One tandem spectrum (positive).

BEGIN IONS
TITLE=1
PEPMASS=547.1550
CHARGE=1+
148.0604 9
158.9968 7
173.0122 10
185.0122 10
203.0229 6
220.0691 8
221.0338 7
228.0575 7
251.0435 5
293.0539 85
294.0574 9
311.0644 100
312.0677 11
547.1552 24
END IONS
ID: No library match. Formula candidates: C17H33N4O12P2+ (score 0.18, explains 100%). RT = 0.3 min

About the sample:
Organism: Rattus norvegicus
MS platform: Q Exactive
Sample metadata: material: feces
Dataset: ONR RatStudy
Tags: Sleep Deprivation
